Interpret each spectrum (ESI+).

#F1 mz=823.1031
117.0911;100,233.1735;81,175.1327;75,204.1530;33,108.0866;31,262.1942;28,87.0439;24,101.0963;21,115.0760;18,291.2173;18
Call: Low-mass fragments fit 117.0911 C6H13O2+, 101.0963 C6H13O+, 87.0439 C4H7O2+. No confident formula. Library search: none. RT = 534 s

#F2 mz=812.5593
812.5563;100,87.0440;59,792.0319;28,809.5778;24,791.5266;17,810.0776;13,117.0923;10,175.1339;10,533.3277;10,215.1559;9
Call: Low-mass fragments fit 87.0440 C4H7O2+. No confident formula. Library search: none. RT = 541 s

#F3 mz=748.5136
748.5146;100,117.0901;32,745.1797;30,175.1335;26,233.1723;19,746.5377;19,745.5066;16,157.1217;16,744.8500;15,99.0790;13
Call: No confident formula. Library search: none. RT = 544 s

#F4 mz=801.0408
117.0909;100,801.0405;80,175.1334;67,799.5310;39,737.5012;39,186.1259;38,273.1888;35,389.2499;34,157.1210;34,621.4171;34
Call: No confident formula. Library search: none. RT = 528 s

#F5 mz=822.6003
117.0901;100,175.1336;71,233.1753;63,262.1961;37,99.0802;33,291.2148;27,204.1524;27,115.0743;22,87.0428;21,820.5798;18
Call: No confident formula. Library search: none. RT = 535 s

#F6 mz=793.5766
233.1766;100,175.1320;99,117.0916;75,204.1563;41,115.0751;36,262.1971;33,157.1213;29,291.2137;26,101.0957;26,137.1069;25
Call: Low-mass fragments fit 137.1069 C8H13N2+, 117.0916 C6H13O2+. No confident formula. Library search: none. RT = 527 s

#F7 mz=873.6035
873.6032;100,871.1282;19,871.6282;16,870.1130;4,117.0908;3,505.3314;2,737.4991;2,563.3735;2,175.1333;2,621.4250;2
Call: No confident formula. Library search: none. RT = 545 s

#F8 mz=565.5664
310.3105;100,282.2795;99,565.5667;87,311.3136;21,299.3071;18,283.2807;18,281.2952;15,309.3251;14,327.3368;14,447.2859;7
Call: [M+H]+ of C36H72N2O2; probably N-[2-(hexadecanoylamino)ethyl]octadecanamide, CCCCCCCCCCCCCCCCCC(=O)NCCNC(=O)CCCCCCCCCCCCCCC or a near isomer. This scan alone may not settle the call. RT = 535 s.
Chance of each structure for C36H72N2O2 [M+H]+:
N-[2-(hexadecanoylamino)ethyl]octadecanamide, CCCCCCCCCCCCCCCCCC(=O)NCCNC(=O)CCCCCCCCCCCCCCC: 0.71
not listed: 0.29

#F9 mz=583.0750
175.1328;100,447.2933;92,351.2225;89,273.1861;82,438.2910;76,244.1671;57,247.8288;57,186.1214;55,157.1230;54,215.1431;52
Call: Low-mass fragments fit 157.1230 C9H17O2+. No confident formula. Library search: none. RT = 547 s

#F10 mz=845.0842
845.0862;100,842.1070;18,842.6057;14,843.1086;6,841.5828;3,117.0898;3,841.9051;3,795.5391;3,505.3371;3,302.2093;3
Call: No confident formula. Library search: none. RT = 532 s

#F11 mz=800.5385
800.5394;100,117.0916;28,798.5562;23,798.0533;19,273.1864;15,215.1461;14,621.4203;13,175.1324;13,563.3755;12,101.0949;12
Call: Best ion formula, uncertain: C43H79NO10P+. This scan alone may not settle the call. RT = 530 s

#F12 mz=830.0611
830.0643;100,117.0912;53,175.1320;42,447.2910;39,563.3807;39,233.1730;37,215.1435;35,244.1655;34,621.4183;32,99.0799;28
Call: Low-mass fragments fit 117.0912 C6H13O2+. No confident formula. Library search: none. RT = 540 s

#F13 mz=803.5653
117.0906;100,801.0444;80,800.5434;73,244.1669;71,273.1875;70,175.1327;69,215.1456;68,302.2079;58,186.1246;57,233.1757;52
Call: No confident formula. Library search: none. RT = 528 s

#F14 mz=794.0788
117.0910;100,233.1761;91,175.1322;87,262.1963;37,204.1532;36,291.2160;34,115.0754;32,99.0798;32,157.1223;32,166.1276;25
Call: Low-mass fragments fit 157.1223 C9H17O2+, 117.0910 C6H13O2+, 115.0754 C6H11O2+. No confident formula. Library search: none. RT = 526 s

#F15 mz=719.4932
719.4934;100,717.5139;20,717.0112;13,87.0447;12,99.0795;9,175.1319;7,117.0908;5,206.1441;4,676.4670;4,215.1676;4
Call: Low-mass fragments fit 87.0447 C4H7O2+. No confident formula. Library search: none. RT = 534 s

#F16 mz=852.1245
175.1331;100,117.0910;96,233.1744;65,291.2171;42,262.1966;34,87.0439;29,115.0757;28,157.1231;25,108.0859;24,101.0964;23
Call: Low-mass fragments fit 117.0910 C6H13O2+, 115.0757 C6H11O2+, 87.0439 C4H7O2+. No confident formula. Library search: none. RT = 548 s

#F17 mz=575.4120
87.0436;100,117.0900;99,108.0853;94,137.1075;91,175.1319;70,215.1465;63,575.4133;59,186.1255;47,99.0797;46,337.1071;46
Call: Low-mass fragments fit 137.1075 C8H13N2+, 87.0436 C4H7O2+. No confident formula. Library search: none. RT = 549 s

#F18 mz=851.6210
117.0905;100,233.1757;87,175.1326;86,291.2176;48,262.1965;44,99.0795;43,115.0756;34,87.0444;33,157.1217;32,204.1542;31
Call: Low-mass fragments fit 115.0756 C6H11O2+, 87.0444 C4H7O2+. No confident formula. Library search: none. RT = 548 s

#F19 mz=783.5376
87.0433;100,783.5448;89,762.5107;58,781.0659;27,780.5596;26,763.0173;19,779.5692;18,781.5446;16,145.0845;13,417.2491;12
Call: Low-mass fragments fit 87.0433 C4H7O2+. No confident formula. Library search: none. RT = 534 s

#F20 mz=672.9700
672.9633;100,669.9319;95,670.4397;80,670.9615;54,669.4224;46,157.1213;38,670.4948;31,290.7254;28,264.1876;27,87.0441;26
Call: Low-mass fragments fit 87.0441 C4H7O2+. No confident formula. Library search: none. RT = 528 s

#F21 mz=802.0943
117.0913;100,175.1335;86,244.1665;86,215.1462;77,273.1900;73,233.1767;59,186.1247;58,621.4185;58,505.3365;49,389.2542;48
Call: Low-mass fragments fit 117.0913 C6H13O2+. No confident formula. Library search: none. RT = 525 s

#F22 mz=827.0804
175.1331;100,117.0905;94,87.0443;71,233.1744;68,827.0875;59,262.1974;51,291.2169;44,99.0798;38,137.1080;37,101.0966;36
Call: Low-mass fragments fit 137.1080 C8H13N2+, 101.0966 C6H13O+, 87.0443 C4H7O2+. No confident formula. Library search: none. RT = 539 s

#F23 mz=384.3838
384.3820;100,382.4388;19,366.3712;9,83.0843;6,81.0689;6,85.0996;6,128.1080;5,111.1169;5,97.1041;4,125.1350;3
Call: The ion is C24H50NO2+. RT = 535 s

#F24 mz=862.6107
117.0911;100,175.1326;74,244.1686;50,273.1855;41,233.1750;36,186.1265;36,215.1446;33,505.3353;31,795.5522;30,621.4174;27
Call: Low-mass fragments fit 117.0911 C6H13O2+. No confident formula. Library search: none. RT = 544 s

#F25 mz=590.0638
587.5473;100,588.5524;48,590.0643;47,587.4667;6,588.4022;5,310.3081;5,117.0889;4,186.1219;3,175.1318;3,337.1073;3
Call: Likely inorganic or metal-containing ion. This scan alone may not settle the call. RT = 544 s

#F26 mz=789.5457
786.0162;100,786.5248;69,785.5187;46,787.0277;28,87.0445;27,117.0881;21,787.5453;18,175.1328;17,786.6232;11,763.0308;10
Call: Low-mass fragments fit 87.0445 C4H7O2+. No confident formula. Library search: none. RT = 530 s

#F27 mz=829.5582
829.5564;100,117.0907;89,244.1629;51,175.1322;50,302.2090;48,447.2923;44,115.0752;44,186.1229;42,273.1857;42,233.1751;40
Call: No confident formula. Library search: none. RT = 538 s

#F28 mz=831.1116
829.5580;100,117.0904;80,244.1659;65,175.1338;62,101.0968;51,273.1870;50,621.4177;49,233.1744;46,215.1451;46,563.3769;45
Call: Low-mass fragments fit 101.0968 C6H13O+. No confident formula. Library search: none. RT = 538 s

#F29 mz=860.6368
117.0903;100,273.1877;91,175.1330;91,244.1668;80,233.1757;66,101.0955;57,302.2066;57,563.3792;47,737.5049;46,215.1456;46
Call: No confident formula. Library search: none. RT = 547 s

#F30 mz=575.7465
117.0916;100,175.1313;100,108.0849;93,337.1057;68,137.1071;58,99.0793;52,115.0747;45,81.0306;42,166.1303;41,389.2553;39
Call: Low-mass fragments fit 137.1071 C8H13N2+, 117.0916 C6H13O2+. No confident formula. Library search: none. RT = 547 s

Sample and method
Organism or sample type: Homo sapiens
Instrument: maXis
Material: feces
Study: Danone fermentation study
